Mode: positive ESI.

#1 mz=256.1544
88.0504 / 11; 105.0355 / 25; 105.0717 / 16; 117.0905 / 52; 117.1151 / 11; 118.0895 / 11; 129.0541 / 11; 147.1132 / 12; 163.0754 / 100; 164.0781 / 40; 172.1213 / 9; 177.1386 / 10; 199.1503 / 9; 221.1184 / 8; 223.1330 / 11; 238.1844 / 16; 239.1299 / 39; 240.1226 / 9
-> C13H22NO4+; most likely C13H18O4 as [M+NH4]+. No structure assigned. Likely class: Benzene and substituted derivatives. This scan alone may not settle the call. Confidence 0.90. Elutes at 255 s.
Peak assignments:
- 117.0905 = C6H13O2+
- 129.0541 = C6H9O3+
- 163.0754 = C10H11O2+ (C3H11NO2 lost)
- 221.1184 = C13H17O3+ (H2O + NH3 lost)
- 240.1226 = C12H18NO4+ (CH4 lost)

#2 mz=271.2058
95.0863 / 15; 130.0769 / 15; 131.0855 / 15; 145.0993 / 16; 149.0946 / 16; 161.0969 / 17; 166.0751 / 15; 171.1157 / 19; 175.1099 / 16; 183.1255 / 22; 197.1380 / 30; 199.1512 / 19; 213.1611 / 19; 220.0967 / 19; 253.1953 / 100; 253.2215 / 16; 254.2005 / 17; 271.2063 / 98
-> Ion formula C19H27O+; adduct and structure open. Some main peaks are unassigned, so the spectrum may be mixed. Elutes at 252 s.

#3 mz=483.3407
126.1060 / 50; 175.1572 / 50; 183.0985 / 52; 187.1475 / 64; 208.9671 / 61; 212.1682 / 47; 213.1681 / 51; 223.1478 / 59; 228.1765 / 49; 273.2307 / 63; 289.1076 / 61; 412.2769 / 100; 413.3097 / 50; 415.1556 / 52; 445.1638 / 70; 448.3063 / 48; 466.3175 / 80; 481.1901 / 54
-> Tentative composition C26H47N2O6+. This scan alone may not settle the call. Some main peaks are unassigned, so the spectrum may be mixed. Elutes at 265 s.

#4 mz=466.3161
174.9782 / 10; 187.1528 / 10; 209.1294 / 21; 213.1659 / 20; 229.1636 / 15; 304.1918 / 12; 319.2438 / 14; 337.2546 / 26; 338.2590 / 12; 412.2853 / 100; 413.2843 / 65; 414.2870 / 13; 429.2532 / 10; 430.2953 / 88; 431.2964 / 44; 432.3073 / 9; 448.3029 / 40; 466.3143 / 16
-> Tentatively glycocholic acid, CC(CCC(=O)NCC(=O)O)C1CCC2C3C(O)CC4CC(O)CCC4(C)C3CC(O)C12C (C26H43NO6, [M+H]+). Likely class: Steroids and steroid derivatives. Confidence 0.66. Elutes at 263 s.
Possible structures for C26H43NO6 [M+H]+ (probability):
- glycocholic acid, CC(CCC(=O)NCC(=O)O)C1CCC2C3C(O)CC4CC(O)CCC4(C)C3CC(O)C12C 0.66
- CC(CCC(=O)NCC(=O)O)C1CCC2C3(O)CCC4CC(O)CCC4(C)C3CC(O)C12C 0.04
- not listed 0.30
Peak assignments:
- 304.1918 = C18H26NO3+
- 319.2438 = C24H31+
- 337.2546 = C24H33O+
- 412.2853 = C26H38NO3+ (3 H2O lost)
- 430.2953 = C26H40NO4+ (2 H2O lost)
- 448.3029 = C26H42NO5+ (H2O lost)
- 466.3143 = C26H44NO6+ precursor

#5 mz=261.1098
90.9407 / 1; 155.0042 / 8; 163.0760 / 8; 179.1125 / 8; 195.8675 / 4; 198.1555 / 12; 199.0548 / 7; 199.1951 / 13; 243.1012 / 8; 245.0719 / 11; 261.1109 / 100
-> Tentative composition C13H18NaO4+. This scan alone may not settle the call. Elutes at 251 s.

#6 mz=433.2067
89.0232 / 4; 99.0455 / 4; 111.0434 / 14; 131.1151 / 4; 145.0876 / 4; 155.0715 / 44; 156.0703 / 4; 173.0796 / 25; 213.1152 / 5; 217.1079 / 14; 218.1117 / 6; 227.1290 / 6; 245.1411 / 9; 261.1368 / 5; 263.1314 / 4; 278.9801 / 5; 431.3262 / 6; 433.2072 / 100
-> Tentatively 1,4,7,14,17,20-hexaoxacyclohexacosane-8,13,21,26-tetrone, O=C1CCCCC(=O)OCCOCCOC(=O)CCCCC(=O)OCCOCCO1 (C20H32O10, [M+H]+). This scan alone may not settle the call. Confidence 0.61. Elutes at 252 s.
Possible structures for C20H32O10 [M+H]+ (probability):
- 1,4,7,14,17,20-hexaoxacyclohexacosane-8,13,21,26-tetrone, O=C1CCCCC(=O)OCCOCCOC(=O)CCCCC(=O)OCCOCCO1 0.61
- not listed 0.39
Peak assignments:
- 89.0232 = C3H5O3+
- 111.0434 = C6H7O2+
- 155.0715 = C8H11O3+
- 173.0796 = C8H13O4+
- 217.1079 = C10H17O5+
- 227.1290 = C12H19O4+
- 433.2072 = C20H33O10+ precursor

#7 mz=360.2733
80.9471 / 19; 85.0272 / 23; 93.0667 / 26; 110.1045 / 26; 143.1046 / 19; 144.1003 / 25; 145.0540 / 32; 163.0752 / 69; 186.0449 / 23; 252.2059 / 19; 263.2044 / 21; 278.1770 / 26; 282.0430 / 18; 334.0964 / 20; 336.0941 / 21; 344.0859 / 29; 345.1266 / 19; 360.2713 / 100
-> Tentative composition C19H38NO5+. This scan alone may not settle the call. Some main peaks are unassigned, so the spectrum may be mixed. Elutes at 271 s.

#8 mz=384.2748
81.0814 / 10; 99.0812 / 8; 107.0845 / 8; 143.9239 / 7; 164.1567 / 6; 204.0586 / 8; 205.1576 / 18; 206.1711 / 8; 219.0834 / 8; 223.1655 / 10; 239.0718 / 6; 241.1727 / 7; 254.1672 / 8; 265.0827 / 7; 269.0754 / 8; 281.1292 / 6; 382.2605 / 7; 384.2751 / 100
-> Tentative composition C21H38NO5+. This scan alone may not settle the call. Elutes at 259 s.

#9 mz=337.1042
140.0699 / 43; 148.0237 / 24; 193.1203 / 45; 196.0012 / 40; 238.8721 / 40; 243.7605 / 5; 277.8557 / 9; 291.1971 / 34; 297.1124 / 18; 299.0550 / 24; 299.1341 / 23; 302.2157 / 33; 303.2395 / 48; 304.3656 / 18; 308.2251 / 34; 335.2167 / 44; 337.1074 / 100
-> Tentative composition C18H18NaO5+. This ion alone may not settle the call. Elutes at 278 s.

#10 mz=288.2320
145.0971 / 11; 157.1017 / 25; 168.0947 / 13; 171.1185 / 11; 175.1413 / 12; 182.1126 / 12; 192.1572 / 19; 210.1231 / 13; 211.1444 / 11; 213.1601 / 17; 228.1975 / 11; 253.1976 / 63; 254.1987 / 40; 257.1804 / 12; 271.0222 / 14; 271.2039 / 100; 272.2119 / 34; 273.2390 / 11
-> Tentative composition C19H30NO+. Elutes at 249 s.

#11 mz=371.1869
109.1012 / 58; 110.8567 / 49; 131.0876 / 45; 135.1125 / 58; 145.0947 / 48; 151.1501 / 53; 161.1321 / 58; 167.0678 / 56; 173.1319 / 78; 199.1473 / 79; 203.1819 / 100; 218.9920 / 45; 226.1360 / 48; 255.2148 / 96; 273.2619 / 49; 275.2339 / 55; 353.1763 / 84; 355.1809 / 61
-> Ion formula C19H31O5S+; adduct and structure open. This scan alone may not settle the call. Some main peaks are unassigned, so the spectrum may be mixed. Elutes at 263 s.

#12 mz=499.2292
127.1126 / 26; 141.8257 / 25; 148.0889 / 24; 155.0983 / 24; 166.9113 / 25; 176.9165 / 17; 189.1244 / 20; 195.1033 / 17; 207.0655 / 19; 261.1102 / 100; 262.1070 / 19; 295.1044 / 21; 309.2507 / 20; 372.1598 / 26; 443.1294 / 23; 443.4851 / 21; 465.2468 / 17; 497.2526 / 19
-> Ion formula C26H36NaO8+; adduct and structure open. This ion alone may not settle the call. Some main peaks are unassigned, so the spectrum may be mixed. Elutes at 255 s.

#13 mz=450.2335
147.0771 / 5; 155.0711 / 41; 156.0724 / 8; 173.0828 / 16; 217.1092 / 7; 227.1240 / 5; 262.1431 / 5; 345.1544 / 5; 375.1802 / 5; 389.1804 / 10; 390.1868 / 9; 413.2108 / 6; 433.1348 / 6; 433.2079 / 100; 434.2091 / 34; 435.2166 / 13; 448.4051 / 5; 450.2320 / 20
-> Tentatively 1,4,7,14,17,20-hexaoxacyclohexacosane-8,13,21,26-tetrone, O=C1CCCCC(=O)OCCOCCOC(=O)CCCCC(=O)OCCOCCO1 (C20H32O10, [M+NH4]+). Confidence 0.70. Elutes at 256 s.
Possible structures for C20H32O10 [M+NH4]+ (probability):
- 1,4,7,14,17,20-hexaoxacyclohexacosane-8,13,21,26-tetrone, O=C1CCCCC(=O)OCCOCCOC(=O)CCCCC(=O)OCCOCCO1 0.70
- not listed 0.30
Peak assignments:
- 155.0711 = C8H11O3+
- 345.1544 = C16H25O8+
- 389.1804 = C18H29O9+ (C2H7NO lost)
- 433.2079 = C20H33O10+ (NH3 lost)
- 450.2320 = C20H36NO10+ precursor

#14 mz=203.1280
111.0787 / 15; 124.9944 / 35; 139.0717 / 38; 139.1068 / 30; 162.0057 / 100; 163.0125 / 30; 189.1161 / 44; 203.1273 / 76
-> Tentative composition C10H19O4+. This scan alone may not settle the call. Some main peaks are unassigned, so the spectrum may be mixed. Elutes at 241 s.

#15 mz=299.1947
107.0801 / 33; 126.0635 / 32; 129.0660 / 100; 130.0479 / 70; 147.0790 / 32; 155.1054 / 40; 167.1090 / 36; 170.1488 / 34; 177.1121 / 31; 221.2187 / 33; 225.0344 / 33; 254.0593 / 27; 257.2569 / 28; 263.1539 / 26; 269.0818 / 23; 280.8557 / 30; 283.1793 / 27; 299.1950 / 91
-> Ion formula C15H27N2O4+; adduct and structure open. This scan alone may not settle the call. Some main peaks are unassigned, so the spectrum may be mixed. Elutes at 241 s.

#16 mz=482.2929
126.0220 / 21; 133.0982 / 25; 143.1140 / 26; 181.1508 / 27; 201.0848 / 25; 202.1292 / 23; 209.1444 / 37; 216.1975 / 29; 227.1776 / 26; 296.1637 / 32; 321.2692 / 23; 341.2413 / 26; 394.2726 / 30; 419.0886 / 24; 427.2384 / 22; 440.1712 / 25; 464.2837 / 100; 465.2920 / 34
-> Neutral losses: H2O to 464.2837. Elutes at 269 s.

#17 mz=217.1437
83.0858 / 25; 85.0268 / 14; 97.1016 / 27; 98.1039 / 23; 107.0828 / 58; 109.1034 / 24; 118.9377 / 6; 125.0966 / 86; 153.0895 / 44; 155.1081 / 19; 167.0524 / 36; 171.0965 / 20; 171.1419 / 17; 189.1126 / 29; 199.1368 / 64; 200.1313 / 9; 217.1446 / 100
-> C11H21O4+; most likely C11H20O4 as [M+H]+. No structure assigned. Elutes at 267 s.

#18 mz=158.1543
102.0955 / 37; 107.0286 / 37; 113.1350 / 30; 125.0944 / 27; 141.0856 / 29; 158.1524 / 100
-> Tentative composition C9H20NO+. Some main peaks are unassigned, so the spectrum may be mixed. Elutes at 273 s.

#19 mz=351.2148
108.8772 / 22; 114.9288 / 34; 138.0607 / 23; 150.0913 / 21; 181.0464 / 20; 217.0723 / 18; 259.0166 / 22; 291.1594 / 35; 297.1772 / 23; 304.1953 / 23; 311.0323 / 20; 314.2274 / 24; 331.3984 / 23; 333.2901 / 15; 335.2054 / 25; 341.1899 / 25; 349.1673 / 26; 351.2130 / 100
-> Tentative composition C20H31O5+. This scan alone may not settle the call. Some main peaks are unassigned, so the spectrum may be mixed. Elutes at 238 s.

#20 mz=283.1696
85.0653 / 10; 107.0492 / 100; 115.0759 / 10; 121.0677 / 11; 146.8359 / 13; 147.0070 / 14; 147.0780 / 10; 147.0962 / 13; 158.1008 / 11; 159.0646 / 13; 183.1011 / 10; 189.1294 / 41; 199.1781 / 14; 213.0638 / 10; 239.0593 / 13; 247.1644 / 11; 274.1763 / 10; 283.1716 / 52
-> Tentative composition C19H23O2+. This scan alone may not settle the call. Some main peaks are unassigned, so the spectrum may be mixed. Elutes at 268 s.

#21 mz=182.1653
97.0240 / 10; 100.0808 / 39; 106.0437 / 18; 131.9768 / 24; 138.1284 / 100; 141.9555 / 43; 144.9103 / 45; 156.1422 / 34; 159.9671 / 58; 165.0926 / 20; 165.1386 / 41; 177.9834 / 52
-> Tentative composition C10H20N3+. Some main peaks are unassigned, so the spectrum may be mixed. Elutes at 267 s.

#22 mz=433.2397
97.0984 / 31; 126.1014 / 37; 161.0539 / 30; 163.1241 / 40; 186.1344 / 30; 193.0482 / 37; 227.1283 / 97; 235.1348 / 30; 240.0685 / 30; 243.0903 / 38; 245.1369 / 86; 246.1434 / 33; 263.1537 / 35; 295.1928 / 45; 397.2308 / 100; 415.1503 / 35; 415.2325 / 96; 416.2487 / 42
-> Ion formula C21H37O9+; adduct and structure open. This scan alone may not settle the call. Some main peaks are unassigned, so the spectrum may be mixed. Elutes at 263 s.

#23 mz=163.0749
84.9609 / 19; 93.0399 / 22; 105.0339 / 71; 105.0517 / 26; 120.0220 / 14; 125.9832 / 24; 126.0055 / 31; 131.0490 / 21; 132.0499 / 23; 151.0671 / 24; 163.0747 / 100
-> C10H11O2+; most likely C10H10O2 as [M+H]+. No structure assigned. Elutes at 249 s.

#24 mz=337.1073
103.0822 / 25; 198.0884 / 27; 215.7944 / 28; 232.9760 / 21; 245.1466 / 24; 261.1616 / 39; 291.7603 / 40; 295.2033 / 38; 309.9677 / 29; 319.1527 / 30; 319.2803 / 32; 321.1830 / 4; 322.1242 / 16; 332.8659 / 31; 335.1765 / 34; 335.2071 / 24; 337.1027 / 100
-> Tentative composition C18H18NaO5+. This ion alone may not settle the call. Some main peaks are unassigned, so the spectrum may be mixed. Elutes at 242 s.

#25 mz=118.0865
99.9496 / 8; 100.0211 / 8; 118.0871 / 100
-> Tentative composition C5H12NO2+. Elutes at 264 s.

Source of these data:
Sample origin: Homo sapiens
Acquired on: maXis
Clinical group: healthy
Material: skin swab, Armpit
Time: week 9
Treatment: personal products resumed
Method: C18 positive ESI, maXis Q-TOF
Title: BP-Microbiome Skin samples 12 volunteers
